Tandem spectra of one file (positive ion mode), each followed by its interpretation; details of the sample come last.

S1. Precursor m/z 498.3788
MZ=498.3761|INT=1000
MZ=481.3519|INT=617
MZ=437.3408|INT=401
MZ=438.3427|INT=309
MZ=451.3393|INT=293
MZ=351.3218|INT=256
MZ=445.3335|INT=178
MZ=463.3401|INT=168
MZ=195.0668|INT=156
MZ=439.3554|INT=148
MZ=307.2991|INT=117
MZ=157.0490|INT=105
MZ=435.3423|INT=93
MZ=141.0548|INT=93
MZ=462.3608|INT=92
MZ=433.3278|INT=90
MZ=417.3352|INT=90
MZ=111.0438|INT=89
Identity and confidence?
Losses from the precursor: NH3 to 481.3519, H2O + NH3 to 463.3401. Low-mass fragments fit 141.0548 C7H9O3+. No confident formula. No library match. Elutes at 13.6 min.

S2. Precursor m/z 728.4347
MZ=256.0789|INT=1000 = C9H15NNaO6+
MZ=228.0838|INT=239 = C8H15NNaO5+
MZ=123.0259|INT=144
MZ=91.0543|INT=123 = C7H7+
MZ=257.0819|INT=100
MZ=455.3505|INT=49
MZ=213.0743|INT=45 = C8H14NaO5+
MZ=306.1690|INT=40
MZ=366.1906|INT=35
MZ=437.3346|INT=29
MZ=178.0353|INT=25
MZ=109.0123|INT=22
What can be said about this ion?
Best ion formula, uncertain: C39H63NNaO10+. Elutes at 14.2 min.

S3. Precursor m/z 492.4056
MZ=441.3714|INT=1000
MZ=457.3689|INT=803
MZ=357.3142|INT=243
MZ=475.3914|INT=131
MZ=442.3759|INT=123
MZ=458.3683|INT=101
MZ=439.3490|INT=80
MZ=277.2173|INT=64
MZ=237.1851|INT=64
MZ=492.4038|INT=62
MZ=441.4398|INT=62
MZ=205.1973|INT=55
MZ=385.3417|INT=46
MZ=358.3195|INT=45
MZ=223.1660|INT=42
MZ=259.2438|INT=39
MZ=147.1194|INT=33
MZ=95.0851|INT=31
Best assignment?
Best ion formula, uncertain: C30H54NO4+. Elutes at 14.8 min.

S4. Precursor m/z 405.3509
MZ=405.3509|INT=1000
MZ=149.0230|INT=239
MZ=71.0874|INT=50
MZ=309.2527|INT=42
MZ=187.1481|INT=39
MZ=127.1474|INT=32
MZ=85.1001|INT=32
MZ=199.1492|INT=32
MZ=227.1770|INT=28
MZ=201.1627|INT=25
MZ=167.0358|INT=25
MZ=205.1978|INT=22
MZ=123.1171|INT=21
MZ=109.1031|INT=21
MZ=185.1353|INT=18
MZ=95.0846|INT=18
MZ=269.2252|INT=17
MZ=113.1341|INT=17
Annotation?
Low-mass fragments fit 127.1474 C9H19+. No confident formula. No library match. Elutes at 14.9 min.

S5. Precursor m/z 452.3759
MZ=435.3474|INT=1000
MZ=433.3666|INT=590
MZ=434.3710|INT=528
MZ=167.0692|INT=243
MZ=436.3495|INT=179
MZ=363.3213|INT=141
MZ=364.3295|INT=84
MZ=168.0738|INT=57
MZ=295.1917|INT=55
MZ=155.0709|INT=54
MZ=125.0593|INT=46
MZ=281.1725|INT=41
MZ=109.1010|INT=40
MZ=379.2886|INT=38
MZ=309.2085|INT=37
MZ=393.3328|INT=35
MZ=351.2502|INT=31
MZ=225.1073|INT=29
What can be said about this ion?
Losses from the precursor: NH3 to 435.3474. Low-mass fragments fit 155.0709 C8H11O3+. No confident formula. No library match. Elutes at 15.2 min.

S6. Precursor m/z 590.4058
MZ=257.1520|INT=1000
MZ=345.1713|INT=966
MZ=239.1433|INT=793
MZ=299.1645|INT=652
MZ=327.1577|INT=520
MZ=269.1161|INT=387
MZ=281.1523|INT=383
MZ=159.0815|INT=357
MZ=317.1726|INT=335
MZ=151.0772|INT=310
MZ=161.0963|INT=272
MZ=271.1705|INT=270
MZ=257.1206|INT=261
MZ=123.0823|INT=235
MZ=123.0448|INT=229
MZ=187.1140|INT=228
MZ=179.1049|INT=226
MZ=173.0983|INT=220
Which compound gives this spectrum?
Best ion formula, uncertain: C34H56NO7+. Elutes at 15.2 min.

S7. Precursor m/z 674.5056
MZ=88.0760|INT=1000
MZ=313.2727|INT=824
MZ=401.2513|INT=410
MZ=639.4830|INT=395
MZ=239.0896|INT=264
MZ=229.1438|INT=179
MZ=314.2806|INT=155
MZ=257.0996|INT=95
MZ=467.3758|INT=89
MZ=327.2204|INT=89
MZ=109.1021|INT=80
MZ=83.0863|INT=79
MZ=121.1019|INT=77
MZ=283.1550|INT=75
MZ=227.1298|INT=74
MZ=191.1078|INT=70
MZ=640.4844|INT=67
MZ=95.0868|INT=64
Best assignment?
Low-mass fragments fit 88.0760 C4H10NO+, 83.0863 C6H11+. No confident formula. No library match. Elutes at 15.4 min.

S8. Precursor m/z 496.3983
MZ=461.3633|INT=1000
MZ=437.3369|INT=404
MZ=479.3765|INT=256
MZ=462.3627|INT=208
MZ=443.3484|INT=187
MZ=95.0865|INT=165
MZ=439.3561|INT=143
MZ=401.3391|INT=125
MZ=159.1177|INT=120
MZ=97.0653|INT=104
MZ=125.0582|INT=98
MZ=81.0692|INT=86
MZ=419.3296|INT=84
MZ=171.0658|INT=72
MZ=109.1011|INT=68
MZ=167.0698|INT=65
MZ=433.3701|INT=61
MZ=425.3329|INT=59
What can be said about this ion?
Best ion formula, uncertain: C29H54NO5+. A better scan would help confirm this. Elutes at 13.5 min.

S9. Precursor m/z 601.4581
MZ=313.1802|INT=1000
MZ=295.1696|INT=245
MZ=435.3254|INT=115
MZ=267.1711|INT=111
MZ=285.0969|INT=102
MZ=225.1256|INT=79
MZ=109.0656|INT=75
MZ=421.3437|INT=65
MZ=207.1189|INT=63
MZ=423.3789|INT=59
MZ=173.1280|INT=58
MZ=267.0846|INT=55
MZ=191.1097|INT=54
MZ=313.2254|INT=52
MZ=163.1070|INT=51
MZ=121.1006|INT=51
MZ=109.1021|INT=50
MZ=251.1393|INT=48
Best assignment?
Low-mass fragments fit 163.1070 C6H15N2O3+, 109.0656 C7H9O+. No confident formula. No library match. Elutes at 14.7 min.

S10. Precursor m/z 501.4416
MZ=191.1797|INT=1000 = C14H23+
MZ=441.3718|INT=572 = C30H49O2+ (loss of C2H8N2)
MZ=501.4368|INT=420 = C32H57N2O2+ (precursor)
MZ=203.1784|INT=283 = C15H23+
MZ=135.1169|INT=221
MZ=107.0852|INT=213 = C8H11+
MZ=189.1670|INT=201
MZ=147.1191|INT=200
MZ=217.1955|INT=193 = C16H25+
MZ=161.1303|INT=192
MZ=95.0837|INT=177
MZ=423.3605|INT=176 = C30H47O+ (loss of C2H10N2O)
MZ=109.1026|INT=172
MZ=149.1303|INT=157
MZ=187.1505|INT=141
MZ=175.1460|INT=128
MZ=163.1488|INT=125
MZ=133.1028|INT=119
What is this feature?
Best ion formula, uncertain: C32H57N2O2+. Elutes at 15.4 min.
Structure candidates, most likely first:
- C=C(CNCCO)C1CCC2(CO)CCC3(C)C(CCC4C5(C)CCC(N)C(C)(C)C5CCC43C)C12 as [M+H]+ (0.15)
- CC(=O)OCC12CCC(C)(C)CC1C1NCCC3C4(C)CCCNC(C)(C)C4CCC3(C)C1(C)CC2 as [M+H]+ (0.07)
- C=C(C)C1CCC2(COC(C)=O)CCC3(C)C(CCC4C5(C)CCC(N)C(C)(C)C5CCC43C)C12 as [M+NH4]+ (0.05)
- C=C(C)C1CCC2(CN)CCC3(C)C(CCC4C5(C)CCC(OC(C)=O)C(C)(C)C5CCC43C)C12 as [M+NH4]+ (0.04)
- other (0.69)

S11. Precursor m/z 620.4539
MZ=329.1748|INT=1000 = C20H25O4+
MZ=283.1682|INT=713 = C19H23O2+
MZ=311.1640|INT=588 = C20H23O3+
MZ=299.1615|INT=298
MZ=293.1540|INT=283 = C20H21O2+
MZ=301.1804|INT=214 = C19H25O3+
MZ=265.1590|INT=206 = C19H21O+
MZ=253.1574|INT=164 = C18H21O+
MZ=237.1614|INT=119
MZ=251.1083|INT=119
MZ=330.1780|INT=118
MZ=223.1136|INT=114
MZ=255.1730|INT=102 = C18H23O+
MZ=284.1753|INT=92
MZ=411.3650|INT=87
MZ=267.1708|INT=85
MZ=271.1685|INT=83 = C18H23O2+
MZ=285.1866|INT=82
Annotation?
C36H62NO7+; most likely C36H58O7 as [M+NH4]+. No structure assigned. Likely class: Prenol lipids. Elutes at 15.4 min.
Structure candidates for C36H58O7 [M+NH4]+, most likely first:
- C=C1C(=O)C23C(OC(=O)CCCCCCCCCCCCCCC)C1CCC2C12COC3(O)C(O)C1C(C)(C)CCC2O (0.38)
- other (0.62)

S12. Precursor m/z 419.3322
MZ=215.1430|INT=1000 = C15H19O+
MZ=419.3307|INT=742 = C30H43O+ (precursor)
MZ=217.1955|INT=404 = C16H25+
MZ=227.1436|INT=115 = C16H19O+
MZ=216.1474|INT=93
MZ=191.1794|INT=85 = C14H23+
MZ=241.1601|INT=81
MZ=255.1740|INT=77 = C18H23O+
MZ=323.2354|INT=75 = C23H31O+ (loss of C7H12)
MZ=229.1585|INT=65 = C16H21O+
MZ=123.1160|INT=46
MZ=335.2379|INT=44 = C24H31O+ (loss of C6H12)
MZ=161.1321|INT=43
MZ=309.2188|INT=43
MZ=109.1011|INT=41 = C8H13+
MZ=147.1167|INT=38
MZ=218.1978|INT=30
MZ=335.2697|INT=29
Best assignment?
Best ion formula, uncertain: C30H43O+. May be an in-source fragment. Elutes at 13.9 min.

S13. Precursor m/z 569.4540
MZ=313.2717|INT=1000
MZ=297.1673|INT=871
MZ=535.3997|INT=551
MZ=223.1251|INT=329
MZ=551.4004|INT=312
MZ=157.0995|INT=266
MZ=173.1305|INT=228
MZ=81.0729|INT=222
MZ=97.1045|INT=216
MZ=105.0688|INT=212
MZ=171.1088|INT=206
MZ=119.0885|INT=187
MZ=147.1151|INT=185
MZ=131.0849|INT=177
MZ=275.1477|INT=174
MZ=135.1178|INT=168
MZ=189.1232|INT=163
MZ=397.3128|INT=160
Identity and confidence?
Ion formula C32H61N2O6+; adduct and structure open. This ion alone may not settle the call. Elutes at 14.1 min.

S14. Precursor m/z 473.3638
MZ=457.3670|INT=1000
MZ=456.3573|INT=999 = C30H48O3+•
MZ=455.3522|INT=936 = C30H47O3+ (loss of H2O)
MZ=439.3554|INT=798
MZ=331.2609|INT=573
MZ=473.3622|INT=521 = C30H49O4+ (precursor)
MZ=437.3416|INT=422 = C30H45O2+ (loss of 2 H2O)
MZ=177.1636|INT=405 = C13H21+
MZ=421.3479|INT=376
MZ=95.0853|INT=273 = C7H11+
MZ=237.1468|INT=272
MZ=438.3457|INT=259
MZ=109.1012|INT=256 = C8H13+
MZ=205.1948|INT=221 = C15H25+
MZ=339.2312|INT=216
MZ=313.2181|INT=210
MZ=123.1166|INT=200
MZ=203.1445|INT=190
Best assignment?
Ion formula C30H49O4+; adduct and structure open. Elutes at 14.9 min.

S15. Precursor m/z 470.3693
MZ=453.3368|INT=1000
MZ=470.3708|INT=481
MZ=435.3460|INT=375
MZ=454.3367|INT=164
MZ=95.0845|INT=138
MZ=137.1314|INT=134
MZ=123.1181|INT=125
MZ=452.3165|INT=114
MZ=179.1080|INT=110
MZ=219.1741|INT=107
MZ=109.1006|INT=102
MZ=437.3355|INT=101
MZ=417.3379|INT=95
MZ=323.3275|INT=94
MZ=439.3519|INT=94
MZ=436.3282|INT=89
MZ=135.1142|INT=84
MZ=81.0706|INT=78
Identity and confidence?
Low-mass fragments fit 109.1006 C8H13+, 81.0706 C6H9+. No confident formula. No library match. Elutes at 13.5 min.

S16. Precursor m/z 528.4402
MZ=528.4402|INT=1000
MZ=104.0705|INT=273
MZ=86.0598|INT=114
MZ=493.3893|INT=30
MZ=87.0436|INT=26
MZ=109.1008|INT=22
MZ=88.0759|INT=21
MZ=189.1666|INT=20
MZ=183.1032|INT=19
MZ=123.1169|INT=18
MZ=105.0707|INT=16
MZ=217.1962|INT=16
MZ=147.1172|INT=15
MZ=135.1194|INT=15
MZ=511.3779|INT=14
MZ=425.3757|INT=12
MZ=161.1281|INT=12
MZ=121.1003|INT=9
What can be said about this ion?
Ranked ion formulas (unconfirmed): C34H58NO3+ (score 0.52, explains 72%). The first would be C34H57NO3 as [M+H]+. If C34H58NO3+: main product ions: 425.3757 C30H49O+, 217.1962 C16H25+, 109.1008 C8H13+, 105.0707 C8H9+, 104.0705 C4H10NO2+, 88.0759 C4H10NO+, 87.0436 C4H7O2+, 86.0598 C4H8NO+. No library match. Elutes at 13.8 min.

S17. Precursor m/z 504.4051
MZ=445.3674|INT=1000 = C29H49O3+ (loss of C2H5NO)
MZ=504.4048|INT=613 = C31H54NO4+ (precursor)
MZ=139.0753|INT=337 = C8H11O2+
MZ=307.2996|INT=263 = C21H39O+
MZ=446.3718|INT=209
MZ=289.2872|INT=203
MZ=193.0858|INT=175 = C11H13O3+
MZ=427.3559|INT=141 = C29H47O2+ (loss of C2H7NO2)
MZ=109.1010|INT=108 = C8H13+
MZ=163.1493|INT=85
MZ=111.1170|INT=79 = C8H15+
MZ=231.1368|INT=69 = C15H19O2+
MZ=165.0913|INT=58 = C10H13O2+
MZ=97.0996|INT=55
MZ=167.0698|INT=53 = C9H11O3+
MZ=149.1322|INT=49
MZ=125.1323|INT=48 = C9H17+
MZ=83.0866|INT=45
What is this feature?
Best ion formula, uncertain: C31H54NO4+. Elutes at 15.1 min.

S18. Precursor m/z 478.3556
MZ=88.0758|INT=1000 = C4H10NO+
MZ=478.3607|INT=160
MZ=149.0245|INT=145
MZ=435.3460|INT=102 = C27H47O4+ (loss of HNCO)
MZ=436.3515|INT=77
MZ=460.3463|INT=55
MZ=169.0501|INT=51 = C8H9O4+
MZ=417.3362|INT=50 = C27H45O3+ (loss of CH3NO2)
MZ=459.3487|INT=49
MZ=279.1544|INT=47
MZ=167.0332|INT=30
MZ=443.3467|INT=30
MZ=443.3755|INT=27
MZ=441.3370|INT=27
MZ=418.3430|INT=27
MZ=391.2797|INT=25
MZ=419.3510|INT=24
MZ=371.0984|INT=23
Best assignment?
Best ion formula, uncertain: C28H48NO5+. A better scan would help confirm this. Elutes at 14.4 min.

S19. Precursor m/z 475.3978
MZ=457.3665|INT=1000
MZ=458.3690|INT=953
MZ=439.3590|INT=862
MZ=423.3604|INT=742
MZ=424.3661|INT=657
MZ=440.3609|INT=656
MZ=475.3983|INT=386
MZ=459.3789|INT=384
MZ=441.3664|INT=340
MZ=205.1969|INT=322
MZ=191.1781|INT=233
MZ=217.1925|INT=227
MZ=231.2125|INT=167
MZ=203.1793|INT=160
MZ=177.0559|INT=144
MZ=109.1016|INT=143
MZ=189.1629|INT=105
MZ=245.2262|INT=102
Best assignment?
Best ion formula, uncertain: C30H52NO3+. The selected precursor is its M+1 isotope peak. Elutes at 14.0 min.

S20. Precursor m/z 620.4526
MZ=311.1636|INT=1000 = C20H23O3+
MZ=329.1720|INT=755
MZ=293.1512|INT=548
MZ=283.1682|INT=381 = C19H23O2+
MZ=281.1525|INT=375 = C19H21O2+
MZ=585.4165|INT=281 = C36H57O6+ (loss of H2O + NH3)
MZ=347.1843|INT=269 = C20H27O5+
MZ=177.0546|INT=265 = C10H9O3+
MZ=265.1605|INT=220
MZ=603.4294|INT=204
MZ=301.1796|INT=179 = C19H25O3+
MZ=257.1525|INT=172 = C17H21O2+
MZ=243.1357|INT=168
MZ=299.1629|INT=164 = C19H23O3+
MZ=123.0814|INT=157 = C8H11O+
MZ=239.1385|INT=156
MZ=312.1727|INT=156 = C20H24O3+•
MZ=175.0774|INT=154
Which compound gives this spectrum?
C36H62NO7+; most likely C36H58O7 as [M+NH4]+. No structure assigned. Elutes at 13.8 min.
Structure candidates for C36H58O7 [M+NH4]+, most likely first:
- C=C1C(=O)C23C(OC(=O)CCCCCCCCCCCCCCC)C1CCC2C12COC3(O)C(O)C1C(C)(C)CCC2O (0.38)
- other (0.62)

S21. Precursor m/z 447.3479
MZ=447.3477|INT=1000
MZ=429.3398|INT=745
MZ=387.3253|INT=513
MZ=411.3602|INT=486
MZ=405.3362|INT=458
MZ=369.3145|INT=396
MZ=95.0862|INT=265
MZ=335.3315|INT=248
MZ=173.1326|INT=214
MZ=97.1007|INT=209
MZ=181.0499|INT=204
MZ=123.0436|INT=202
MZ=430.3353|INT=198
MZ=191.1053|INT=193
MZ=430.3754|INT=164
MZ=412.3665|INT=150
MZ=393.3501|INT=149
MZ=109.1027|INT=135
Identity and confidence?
Best ion formula, uncertain: C28H47O4+. Elutes at 14.8 min.

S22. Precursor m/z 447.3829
MZ=447.3806|INT=1000 = C29H51O3+ (precursor)
MZ=283.2272|INT=368 = C17H31O3+
MZ=219.2104|INT=356 = C16H27+
MZ=205.1967|INT=355
MZ=429.3732|INT=283 = C29H49O2+ (loss of H2O)
MZ=241.1776|INT=279
MZ=109.1014|INT=221 = C8H13+
MZ=213.1471|INT=209
MZ=233.2262|INT=198 = C17H29+
MZ=289.2875|INT=188 = C21H37+
MZ=123.1172|INT=166
MZ=237.1846|INT=162 = C15H25O2+
MZ=95.0862|INT=151 = C7H11+
MZ=143.0708|INT=149 = C7H11O3+
MZ=179.1792|INT=149 = C13H23+
MZ=177.1636|INT=141 = C13H21+
MZ=269.2109|INT=137 = C16H29O3+
MZ=151.1483|INT=128 = C11H19+
What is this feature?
Best ion formula, uncertain: C29H51O3+. Elutes at 13.6 min.
Structure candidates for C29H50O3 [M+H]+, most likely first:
- CC(=O)OC1CC2(C)C(CCC3C2CCC2(C)C(C(C)CCCC(C)C)CCC32)CC1O (0.20)
- CC(C)C(O)CCC(C)C1CCC2C3CCC4CC5(CCC4(C)C3CCC12C)OCCO5 (0.08)
- other (0.72)

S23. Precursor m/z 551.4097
MZ=295.1707|INT=1000 = C20H23O2+
MZ=267.1747|INT=671 = C19H23O+
MZ=313.1837|INT=537
MZ=535.4495|INT=496
MZ=533.3973|INT=371 = C36H53O3+ (loss of H2O)
MZ=551.4126|INT=368 = C36H55O4+ (precursor)
MZ=133.0851|INT=356
MZ=297.1827|INT=323
MZ=283.1751|INT=264
MZ=227.1039|INT=239
MZ=277.1570|INT=232
MZ=237.1285|INT=192 = C17H17O+
MZ=225.1279|INT=184 = C16H17O+
MZ=239.1791|INT=183 = C18H23+
MZ=89.0602|INT=175
MZ=534.4085|INT=168 = C36H54O3+•
MZ=279.1717|INT=167
MZ=296.1738|INT=163
Annotation?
Best ion formula, uncertain: C36H55O4+. Elutes at 14.7 min.

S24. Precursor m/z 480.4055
MZ=445.3678|INT=1000 = C29H49O3+ (loss of H2O + NH3)
MZ=427.3564|INT=554 = C29H47O2+ (loss of 2 H2O + NH3)
MZ=167.0698|INT=318 = C9H11O3+
MZ=439.3563|INT=171
MZ=446.3694|INT=164
MZ=421.3464|INT=149
MZ=385.3467|INT=116 = C27H45O+ (loss of C2H9NO3)
MZ=428.3594|INT=113
MZ=165.0907|INT=70 = C10H13O2+
MZ=177.1617|INT=54
MZ=409.3465|INT=41 = C29H45O+ (loss of H9NO3)
MZ=111.1169|INT=40 = C8H15+
MZ=231.1389|INT=39
MZ=440.3595|INT=30
MZ=205.1232|INT=26
MZ=125.1324|INT=26
MZ=422.3474|INT=25
MZ=97.1012|INT=24
Identity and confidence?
Best ion formula, uncertain: C29H54NO4+. This ion alone may not settle the call. Elutes at 14.0 min.

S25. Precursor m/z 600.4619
MZ=397.3100|INT=1000 = C27H41O2+
MZ=415.3223|INT=348 = C27H43O3+
MZ=189.1628|INT=284 = C14H21+
MZ=398.3144|INT=164
MZ=147.1164|INT=153
MZ=123.1171|INT=114
MZ=163.1474|INT=78
MZ=121.1007|INT=72
MZ=161.1337|INT=65
MZ=149.1305|INT=63
MZ=111.0796|INT=62 = C7H11O+
MZ=165.1262|INT=60
MZ=105.0707|INT=56 = C8H9+
MZ=177.1646|INT=52 = C13H21+
MZ=93.0712|INT=45
MZ=191.1788|INT=41 = C14H23+
MZ=379.3087|INT=41
MZ=416.3227|INT=39
Which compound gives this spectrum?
Best ion formula, uncertain: C37H62NO5+. Elutes at 13.8 min.

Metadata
Source given for the study: eudicotyledons
Mass spectrometer: Maxis II q-TOF
Preparation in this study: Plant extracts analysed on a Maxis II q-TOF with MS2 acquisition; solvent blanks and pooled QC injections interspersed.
Project: Various plant parts
MassIVE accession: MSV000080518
